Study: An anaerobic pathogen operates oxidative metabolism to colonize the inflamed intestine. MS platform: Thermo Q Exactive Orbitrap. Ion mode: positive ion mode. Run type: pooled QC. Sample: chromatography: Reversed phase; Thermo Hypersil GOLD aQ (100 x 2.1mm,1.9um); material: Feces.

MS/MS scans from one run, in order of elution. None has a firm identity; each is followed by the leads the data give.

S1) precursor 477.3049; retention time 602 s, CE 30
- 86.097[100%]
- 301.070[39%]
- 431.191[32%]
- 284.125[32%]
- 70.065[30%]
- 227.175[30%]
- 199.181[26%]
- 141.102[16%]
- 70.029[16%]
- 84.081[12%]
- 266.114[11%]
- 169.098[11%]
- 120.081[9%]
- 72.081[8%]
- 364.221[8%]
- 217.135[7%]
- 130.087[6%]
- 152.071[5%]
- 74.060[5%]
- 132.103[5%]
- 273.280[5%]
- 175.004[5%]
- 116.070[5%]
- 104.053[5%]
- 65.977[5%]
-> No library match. No confident formula. Small ions: 169.098 C8H13N2O2+, 152.071 C8H10NO2+, 141.102 C7H13N2O+, 130.087 C6H12NO2+, 120.081 C8H10N+, 86.097 C5H12N+, 84.081 C5H10N+, 74.060 C3H8NO+, 72.081 C4H10N+, 70.065 C4H8N+, 70.029 C3H4NO+. The spectrum may be mixed.

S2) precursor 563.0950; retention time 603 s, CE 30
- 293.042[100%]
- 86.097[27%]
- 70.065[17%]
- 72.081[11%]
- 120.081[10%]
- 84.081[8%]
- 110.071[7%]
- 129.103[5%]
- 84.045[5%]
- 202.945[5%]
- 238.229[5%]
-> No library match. No confident formula. Small ions: 129.103 C6H13N2O+, 120.081 C8H10N+, 110.071 C5H8N3+, 86.097 C5H12N+, 84.081 C5H10N+, 84.045 C4H6NO+, 72.081 C4H10N+, 70.065 C4H8N+.

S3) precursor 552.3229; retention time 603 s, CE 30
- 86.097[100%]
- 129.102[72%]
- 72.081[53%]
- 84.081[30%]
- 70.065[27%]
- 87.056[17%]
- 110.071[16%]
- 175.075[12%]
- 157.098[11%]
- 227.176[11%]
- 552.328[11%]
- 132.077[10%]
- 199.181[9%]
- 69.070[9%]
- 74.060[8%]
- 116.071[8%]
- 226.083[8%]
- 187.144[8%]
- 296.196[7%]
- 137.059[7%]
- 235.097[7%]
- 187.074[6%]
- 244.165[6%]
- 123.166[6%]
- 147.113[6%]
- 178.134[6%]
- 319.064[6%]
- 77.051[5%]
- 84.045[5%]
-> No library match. No confident formula. Small ions: 157.098 C7H13N2O2+, 147.113 C6H15N2O2+, 129.102 C6H13N2O+, 116.071 C5H10NO2+, 110.071 C5H8N3+, 87.056 C3H7N2O+, 86.097 C5H12N+, 74.060 C3H8NO+, 72.081 C4H10N+, 70.065 C4H8N+, 69.070 C5H9+. The spectrum may be mixed.

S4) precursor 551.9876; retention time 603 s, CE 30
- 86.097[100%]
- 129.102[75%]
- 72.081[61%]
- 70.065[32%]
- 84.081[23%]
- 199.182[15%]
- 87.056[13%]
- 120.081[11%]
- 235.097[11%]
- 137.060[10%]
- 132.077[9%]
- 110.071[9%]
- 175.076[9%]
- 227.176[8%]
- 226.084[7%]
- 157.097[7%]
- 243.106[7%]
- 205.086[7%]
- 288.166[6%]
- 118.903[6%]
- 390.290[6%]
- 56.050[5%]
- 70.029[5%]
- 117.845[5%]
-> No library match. No confident formula. Small ions: 157.097 C7H13N2O2+, 137.060 C8H9O2+, 129.102 C6H13N2O+, 120.081 C8H10N+, 110.071 C5H8N3+, 87.056 C3H7N2O+, 86.097 C5H12N+, 72.081 C4H10N+, 70.065 C4H8N+, 70.029 C3H4NO+, 56.050 C3H6N+. The spectrum may be mixed.

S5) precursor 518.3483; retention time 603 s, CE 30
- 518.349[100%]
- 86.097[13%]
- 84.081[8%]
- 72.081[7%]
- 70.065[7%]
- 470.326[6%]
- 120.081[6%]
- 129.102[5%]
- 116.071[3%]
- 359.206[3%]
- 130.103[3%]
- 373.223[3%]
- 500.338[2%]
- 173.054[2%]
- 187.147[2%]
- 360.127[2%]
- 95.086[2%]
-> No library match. No confident formula. Losses from the precursor: H2O to 500.338. Small ions: 129.102 C6H13N2O+, 120.081 C8H10N+, 116.071 C5H10NO2+, 95.086 C7H11+, 86.097 C5H12N+, 84.081 C5H10N+, 72.081 C4H10N+, 70.065 C4H8N+.

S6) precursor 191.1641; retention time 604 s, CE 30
- 69.070[100%] = C5H9+
- 167.977[30%]
- 111.117[15%] = C8H15+ (C2H8O3 lost)
- 139.982[11%]
- 55.055[9%] = C4H7+
- 73.028[8%] = C3H5O2+
- 105.963[6%]
- 116.966[5%]
-> C10H23O3+; most likely C10H22O3 as [M+H]+. No structure assigned.
Candidates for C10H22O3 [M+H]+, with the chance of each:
- 18% 8-(2-hydroxyethoxy)octan-1-ol, OCCCCCCCCOCCO
- 82% not listed

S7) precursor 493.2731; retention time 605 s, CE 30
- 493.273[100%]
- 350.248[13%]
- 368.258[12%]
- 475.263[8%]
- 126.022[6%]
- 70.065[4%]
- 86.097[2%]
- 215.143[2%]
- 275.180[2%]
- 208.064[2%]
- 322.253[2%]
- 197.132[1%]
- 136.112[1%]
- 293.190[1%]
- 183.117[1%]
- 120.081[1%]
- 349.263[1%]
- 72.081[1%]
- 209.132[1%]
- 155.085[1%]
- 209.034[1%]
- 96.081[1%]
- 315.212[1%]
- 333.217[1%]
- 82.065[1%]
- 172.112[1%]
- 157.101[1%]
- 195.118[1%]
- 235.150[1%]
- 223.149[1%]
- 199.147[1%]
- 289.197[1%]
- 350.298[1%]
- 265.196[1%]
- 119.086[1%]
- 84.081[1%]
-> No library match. Formula candidates: C26H41N2O5S+ (100% of fragment height). If right, neutral C26H40N2O5S, [M+H]+. If C26H41N2O5S+: assigned ions: 475.263 C26H39N2O4S+, 368.258 C24H34NO2+, 350.248 C24H32NO+, 349.263 C24H33N2+, 333.217 C19H29N2O3+, 322.253 C23H32N+, 315.212 C24H27+, 275.180 C13H27N2O2S+, 223.149 C17H19+, 215.143 C15H19O+, 208.064 C7H14NO4S+, 197.132 C15H17+, 183.117 C14H15+, 172.112 C12H14N+, 157.101 C12H13+, 155.085 C12H11+, 136.112 C9H14N+, 126.022 C2H8NO3S+, 120.081 C8H10N+, 119.086 C9H11+, 96.081 C6H10N+, 86.097 C5H12N+, 82.065 C5H8N+, 72.081 C4H10N+, 70.065 C4H8N+. Losses from the precursor: H2O to 475.263.

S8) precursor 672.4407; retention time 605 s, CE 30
- 672.441[100%] = precursor
- 70.065[21%] = C4H8N+
- 86.097[20%] = C5H12N+
- 197.103[16%] = C8H13N4O2+
- 169.108[9%] = C7H13N4O+
- 120.080[8%] = C8H10N+
- 282.193[6%] = C13H24N5O2+
- 84.081[6%] = C5H10N+
- 72.081[5%] = C4H10N+
- 155.081[5%] = C7H11N2O2+
- 112.087[4%] = C5H10N3+
- 110.071[4%] = C5H8N3+
- 395.278[4%]
- 309.203[4%]
- 310.187[3%]
- 154.098[3%] = C7H12N3O+
- 129.102[3%] = C6H13N2O+
- 84.045[3%] = C4H6NO+
- 559.354[3%]
- 74.060[3%] = C3H8NO+
- 299.221[3%] = C17H31O4+
- 157.109[2%] = C6H13N4O+
- 136.076[2%] = C8H10NO+
- 418.323[2%]
- 542.331[2%]
- 101.071[2%] = C4H9N2O+
- 115.086[2%] = C5H11N2O+
- 458.309[2%] = C20H40N7O5+
- 412.304[2%] = C19H38N7O3+
- 140.082[2%] = C6H10N3O+
- 569.171[2%]
- 60.056[2%]
- 201.124[2%] = C9H17N2O3+
-> C30H58N9O8+; most likely C30H57N9O8 as [M+H]+. No structure assigned. This scan alone may not settle the call.
